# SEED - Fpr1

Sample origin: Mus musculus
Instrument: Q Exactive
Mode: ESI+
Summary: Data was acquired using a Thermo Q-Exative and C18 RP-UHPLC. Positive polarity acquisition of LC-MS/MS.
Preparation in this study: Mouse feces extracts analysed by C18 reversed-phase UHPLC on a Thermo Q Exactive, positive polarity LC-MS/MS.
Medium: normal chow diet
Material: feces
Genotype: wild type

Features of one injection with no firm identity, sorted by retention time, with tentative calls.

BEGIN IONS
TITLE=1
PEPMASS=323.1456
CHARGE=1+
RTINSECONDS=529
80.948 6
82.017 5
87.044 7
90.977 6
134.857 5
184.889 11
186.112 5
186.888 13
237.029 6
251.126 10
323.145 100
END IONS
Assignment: Tentative composition C15H24NaO6+. Another ion of the same compound would help confirm this.

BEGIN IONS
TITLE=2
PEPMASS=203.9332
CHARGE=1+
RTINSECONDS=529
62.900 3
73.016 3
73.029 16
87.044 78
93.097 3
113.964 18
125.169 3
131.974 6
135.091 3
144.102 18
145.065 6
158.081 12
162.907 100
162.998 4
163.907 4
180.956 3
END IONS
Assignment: Formula: undetermined. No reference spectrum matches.

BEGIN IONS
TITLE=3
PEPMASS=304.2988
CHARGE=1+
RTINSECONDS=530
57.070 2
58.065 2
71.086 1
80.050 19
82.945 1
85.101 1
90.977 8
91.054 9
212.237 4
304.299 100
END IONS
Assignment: [M]+ of C21H38N; a weak lead is Benzododecinium, CCCCCCCCCCCC[N+](C)(C)Cc1ccccc1 or something close to it. Confidence 0.52.
Fragment ions: m/z 57.070 C4H9+ | m/z 58.065 C3H8N+ | m/z 71.086 C5H11+ | m/z 80.050 C5H6N+ | m/z 85.101 C6H13+ | m/z 91.054 C7H7+ | m/z 212.237 C14H30N+ loss of C7H8 | m/z 304.299 C21H38N+ (precursor)
Possible structures for C21H38N [M]+ (probability): Benzododecinium, CCCCCCCCCCCC[N+](C)(C)Cc1ccccc1, p=52% | Cetylpyridinium, CCCCCCCCCCCCCCCC[n+]1ccccc1, p=10% | not listed, p=38%
